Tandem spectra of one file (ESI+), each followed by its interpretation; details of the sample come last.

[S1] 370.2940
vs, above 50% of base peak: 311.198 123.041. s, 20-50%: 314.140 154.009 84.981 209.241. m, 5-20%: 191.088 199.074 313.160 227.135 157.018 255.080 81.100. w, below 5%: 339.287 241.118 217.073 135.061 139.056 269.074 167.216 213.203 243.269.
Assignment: Tentative composition C21H40NO4+. Some main peaks are unassigned, so the spectrum may be mixed. tR 4.8 min.

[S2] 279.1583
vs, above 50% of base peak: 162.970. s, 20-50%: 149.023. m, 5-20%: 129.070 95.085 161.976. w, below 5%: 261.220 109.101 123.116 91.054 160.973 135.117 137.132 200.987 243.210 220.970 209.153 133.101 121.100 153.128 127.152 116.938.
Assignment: Likely formula C16H22O4 ([M+H]+, ion C16H23O4+). tR 4.9 min.

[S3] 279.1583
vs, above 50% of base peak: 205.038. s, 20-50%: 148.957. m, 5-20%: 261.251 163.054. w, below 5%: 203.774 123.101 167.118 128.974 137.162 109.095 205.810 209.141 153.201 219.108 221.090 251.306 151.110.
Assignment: Composition C16H23O4+; not identified further. A better scan would help confirm this. Some main peaks are unassigned, so the spectrum may be mixed. tR 4.9 min.

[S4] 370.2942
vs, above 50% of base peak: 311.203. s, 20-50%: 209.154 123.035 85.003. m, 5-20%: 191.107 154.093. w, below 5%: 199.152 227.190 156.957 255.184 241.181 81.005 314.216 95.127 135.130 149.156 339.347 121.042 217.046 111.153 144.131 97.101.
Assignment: Composition C21H40NO4+; not identified further. A better scan would help confirm this. Some main peaks are unassigned, so the spectrum may be mixed. tR 4.9 min.

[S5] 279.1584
vs, above 50% of base peak: 149.023 [C8H5O3+]. s, 20-50%: 162.971. m, 5-20%: 95.085 [C7H11+] 109.101 [C8H13+] 123.117 [C9H15+] 261.221 137.132 [C10H17+] 135.117 [C10H15+]. w, below 5%: 220.970 149.133 209.155 243.211 195.138 153.127 219.210 163.112 121.101 151.147 107.085 133.101 248.150 147.175.
Assignment: Likely formula C16H22O4 ([M+H]+, ion C16H23O4+). Estimated probability 0.92. tR 5.0 min.
Possible structures for C16H22O4 [M+H]+ (probability): Dibutyl phthalate, CCCCOC(=O)c1ccccc1C(=O)OCCCC 30%; Diisobutyl phthalate, CC(C)COC(=O)c1ccccc1C(=O)OCC(C)C 7%; MEHP, CCCCC(CC)COC(=O)c1ccccc1C(=O)O 5%; other 58%

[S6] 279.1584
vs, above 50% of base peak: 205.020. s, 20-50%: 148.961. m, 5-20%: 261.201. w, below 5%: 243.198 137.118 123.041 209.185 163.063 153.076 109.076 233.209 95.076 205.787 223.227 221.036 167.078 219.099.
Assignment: Composition C16H23O4+; not identified further. A better scan would help confirm this. Some main peaks are unassigned, so the spectrum may be mixed. tR 5.1 min.

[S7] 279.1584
vs, above 50% of base peak: 149.023 [C8H5O3+]. m, 5-20%: 162.970 95.085 [C7H11+] 220.970. w, below 5%: 109.101 [C8H13+] 137.132 [C10H17+] 123.117 261.223 243.209 151.147 163.112 185.221 199.252 181.013 199.899 116.114 92.105.
Assignment: Tentatively Dibutyl phthalate, CCCCOC(=O)c1ccccc1C(=O)OCCCC or a related isomer (C16H22O4, [M+H]+). Estimated probability 0.50. tR 5.2 min.
Possible structures for C16H22O4 [M+H]+ (probability): Dibutyl phthalate, CCCCOC(=O)c1ccccc1C(=O)OCCCC 50%; Diisobutyl phthalate, CC(C)COC(=O)c1ccccc1C(=O)OCC(C)C 7%; MEHP, CCCCC(CC)COC(=O)c1ccccc1C(=O)O 5%; other 38%

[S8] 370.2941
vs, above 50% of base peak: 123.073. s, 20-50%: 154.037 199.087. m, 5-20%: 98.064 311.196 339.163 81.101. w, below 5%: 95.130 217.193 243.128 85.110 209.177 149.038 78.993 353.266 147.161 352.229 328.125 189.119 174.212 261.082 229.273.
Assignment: Tentative composition C21H40NO4+. A better scan would help confirm this. Some main peaks are unassigned, so the spectrum may be mixed. tR 5.3 min.

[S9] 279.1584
vs, above 50% of base peak: 149.023 [C8H5O3+]. m, 5-20%: 95.085 [C7H11+] 162.970 109.101 [C8H13+]. w, below 5%: 220.970 123.117 [C9H15+] 137.133 135.116 195.135 274.114 104.051 206.905 151.041 263.899.
Assignment: Tentatively Dibutyl phthalate, CCCCOC(=O)c1ccccc1C(=O)OCCCC or a related isomer (C16H22O4, [M+H]+). Estimated probability 0.51. tR 5.4 min.
Possible structures for C16H22O4 [M+H]+ (probability): Dibutyl phthalate, CCCCOC(=O)c1ccccc1C(=O)OCCCC 51%; Diisobutyl phthalate, CC(C)COC(=O)c1ccccc1C(=O)OCC(C)C 7%; MEHP, CCCCC(CC)COC(=O)c1ccccc1C(=O)O 5%; other 37%

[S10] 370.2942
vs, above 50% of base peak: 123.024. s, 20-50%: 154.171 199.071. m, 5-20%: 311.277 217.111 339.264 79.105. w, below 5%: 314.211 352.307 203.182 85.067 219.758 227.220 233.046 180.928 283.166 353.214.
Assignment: Tentative composition C21H40NO4+. A better scan would help confirm this. tR 5.4 min.

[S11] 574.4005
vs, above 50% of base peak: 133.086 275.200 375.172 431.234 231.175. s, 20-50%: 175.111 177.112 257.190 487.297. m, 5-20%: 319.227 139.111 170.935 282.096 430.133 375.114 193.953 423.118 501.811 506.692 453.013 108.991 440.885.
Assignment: Formula candidates: C34H57NO4P+ (score 0.09, explains 72%). Fragments with one fitting formula: 139.111 C9H15O+, 133.086 C6H13O3+. Possible markers: 133.086 (polyethylene glycol unit). tR 5.4 min.

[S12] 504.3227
vs, above 50% of base peak: 375.172 [C21H28O4P+] 431.234 [C25H36O4P+]. s, 20-50%: 487.297 [C29H44O4P+]. m, 5-20%: 319.109 [C17H20O4P+].
Assignment: Tentative composition C29H47NO4P+. Estimated probability 0.59. tR 5.5 min.
Possible structures for C29H43O4P [M+NH4]+ (probability): CC(C)(C)c1cc2c(c(C(C)(C)C)c1)OP(=O)(O)Oc1c(cc(C(C)(C)C)cc1C(C)(C)C)C2 47%; other 53%

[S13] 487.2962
vs, above 50% of base peak: 375.172 [C21H28O4P+]. m, 5-20%: 319.109 [C17H20O4P+] 431.234 [C25H36O4P+]. w, below 5%: 263.046.
Assignment: [M+H]+ of C29H43O4P; best candidate, uncertain: CC(C)(C)c1cc2c(c(C(C)(C)C)c1)OP(=O)(O)Oc1c(cc(C(C)(C)C)cc1C(C)(C)C)C2. Estimated probability 0.54. tR 5.5 min.
Possible structures for C29H43O4P [M+H]+ (probability): CC(C)(C)c1cc2c(c(C(C)(C)C)c1)OP(=O)(O)Oc1c(cc(C(C)(C)C)cc1C(C)(C)C)C2 54%; CC(C)(C)c1ccc2c(C(C)(C)C)c1Cc1c(C(C)(C)C)ccc(c1C(C)(C)C)OP(=O)(O)O2 4%; COP1(=O)Oc2c(cc(C(C)(C)C)cc2C(C)(C)C)-c2cc(C(C)(C)C)cc(C(C)(C)C)c2O1 4%; CC(C)(C)c1cc2c(c(C(C)(C)C)c1)Cc1c(cc(C(C)(C)C)cc1C(C)(C)C)OP(=O)(O)O2 4%; other 34%

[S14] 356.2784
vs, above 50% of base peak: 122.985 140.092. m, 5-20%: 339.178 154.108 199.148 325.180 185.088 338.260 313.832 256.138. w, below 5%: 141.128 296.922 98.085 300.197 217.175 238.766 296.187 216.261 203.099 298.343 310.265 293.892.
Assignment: Tentative composition C20H38NO4+. A better scan would help confirm this. Some main peaks are unassigned, so the spectrum may be mixed. tR 5.6 min.

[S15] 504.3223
vs, above 50% of base peak: 375.171 [C21H28O4P+] 431.234 [C25H36O4P+]. s, 20-50%: 487.296 [C29H44O4P+]. m, 5-20%: 319.108 [C17H20O4P+].
Assignment: Tentative composition C29H47NO4P+. Estimated probability 0.59. tR 5.6 min.
Possible structures for C29H43O4P [M+NH4]+ (probability): CC(C)(C)c1cc2c(c(C(C)(C)C)c1)OP(=O)(O)Oc1c(cc(C(C)(C)C)cc1C(C)(C)C)C2 47%; other 53%

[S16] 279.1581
vs, above 50% of base peak: 149.023 [C8H5O3+]. m, 5-20%: 95.085 [C7H11+] 109.101 [C8H13+]. w, below 5%: 162.970 123.117 137.133 173.133 243.207 163.149 100.979 161.854 150.923 116.106.
Assignment: Tentatively Dibutyl phthalate, CCCCOC(=O)c1ccccc1C(=O)OCCCC or a related isomer (C16H22O4, [M+H]+). Estimated probability 0.51. tR 5.7 min.
Possible structures for C16H22O4 [M+H]+ (probability): Dibutyl phthalate, CCCCOC(=O)c1ccccc1C(=O)OCCCC 51%; Diisobutyl phthalate, CC(C)COC(=O)c1ccccc1C(=O)OCC(C)C 7%; MEHP, CCCCC(CC)COC(=O)c1ccccc1C(=O)O 5%; other 37%

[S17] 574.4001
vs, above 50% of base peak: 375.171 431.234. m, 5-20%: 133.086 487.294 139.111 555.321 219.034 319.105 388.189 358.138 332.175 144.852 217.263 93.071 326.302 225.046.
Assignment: Fragments with one fitting formula: 139.111 C9H15O+, 133.086 C6H13O3+. Possible markers: 133.086 (polyethylene glycol unit). tR 5.7 min.

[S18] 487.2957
vs, above 50% of base peak: 375.172 [C21H28O4P+]. m, 5-20%: 319.109 [C17H20O4P+] 431.234 [C25H36O4P+].
Assignment: [M+H]+ of C29H43O4P; best candidate, uncertain: CC(C)(C)c1cc2c(c(C(C)(C)C)c1)OP(=O)(O)Oc1c(cc(C(C)(C)C)cc1C(C)(C)C)C2. Estimated probability 0.53. tR 5.9 min.
Possible structures for C29H43O4P [M+H]+ (probability): CC(C)(C)c1cc2c(c(C(C)(C)C)c1)OP(=O)(O)Oc1c(cc(C(C)(C)C)cc1C(C)(C)C)C2 53%; CC(C)(C)c1ccc2c(C(C)(C)C)c1Cc1c(C(C)(C)C)ccc(c1C(C)(C)C)OP(=O)(O)O2 4%; COP1(=O)Oc2c(cc(C(C)(C)C)cc2C(C)(C)C)-c2cc(C(C)(C)C)cc(C(C)(C)C)c2O1 4%; CC(C)(C)c1cc2c(c(C(C)(C)C)c1)Cc1c(cc(C(C)(C)C)cc1C(C)(C)C)OP(=O)(O)O2 4%; other 35%

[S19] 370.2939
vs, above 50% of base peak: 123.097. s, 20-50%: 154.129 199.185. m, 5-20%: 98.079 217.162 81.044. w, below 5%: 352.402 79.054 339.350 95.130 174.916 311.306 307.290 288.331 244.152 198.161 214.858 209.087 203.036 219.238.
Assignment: Tentative composition C21H40NO4+. A better scan would help confirm this. Some main peaks are unassigned, so the spectrum may be mixed. tR 5.9 min.

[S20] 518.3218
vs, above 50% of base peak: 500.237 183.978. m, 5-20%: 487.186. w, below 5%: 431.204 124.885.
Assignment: Composition C26H49NO7P+; not identified further. A better scan would help confirm this. Some main peaks are unassigned, so the spectrum may be mixed. tR 6.0 min.

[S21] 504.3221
vs, above 50% of base peak: 375.172 [C21H28O4P+] 431.234 [C25H36O4P+]. s, 20-50%: 487.297 [C29H44O4P+]. m, 5-20%: 319.109 [C17H20O4P+].
Assignment: Tentative composition C29H47NO4P+. Estimated probability 0.59. tR 6.0 min.
Possible structures for C29H43O4P [M+NH4]+ (probability): CC(C)(C)c1cc2c(c(C(C)(C)C)c1)OP(=O)(O)Oc1c(cc(C(C)(C)C)cc1C(C)(C)C)C2 47%; other 53%

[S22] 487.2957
vs, above 50% of base peak: 375.172 [C21H28O4P+]. m, 5-20%: 319.109 [C17H20O4P+] 431.234 [C25H36O4P+]. w, below 5%: 263.046.
Assignment: [M+H]+ of C29H43O4P; best candidate, uncertain: CC(C)(C)c1cc2c(c(C(C)(C)C)c1)OP(=O)(O)Oc1c(cc(C(C)(C)C)cc1C(C)(C)C)C2. Estimated probability 0.54. tR 6.0 min.
Possible structures for C29H43O4P [M+H]+ (probability): CC(C)(C)c1cc2c(c(C(C)(C)C)c1)OP(=O)(O)Oc1c(cc(C(C)(C)C)cc1C(C)(C)C)C2 54%; CC(C)(C)c1ccc2c(C(C)(C)C)c1Cc1c(C(C)(C)C)ccc(c1C(C)(C)C)OP(=O)(O)O2 4%; COP1(=O)Oc2c(cc(C(C)(C)C)cc2C(C)(C)C)-c2cc(C(C)(C)C)cc(C(C)(C)C)c2O1 4%; CC(C)(C)c1cc2c(c(C(C)(C)C)c1)Cc1c(cc(C(C)(C)C)cc1C(C)(C)C)OP(=O)(O)O2 4%; other 34%

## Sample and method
Sample origin: Homo sapiens
MS platform: LTQ Velos ETD
Study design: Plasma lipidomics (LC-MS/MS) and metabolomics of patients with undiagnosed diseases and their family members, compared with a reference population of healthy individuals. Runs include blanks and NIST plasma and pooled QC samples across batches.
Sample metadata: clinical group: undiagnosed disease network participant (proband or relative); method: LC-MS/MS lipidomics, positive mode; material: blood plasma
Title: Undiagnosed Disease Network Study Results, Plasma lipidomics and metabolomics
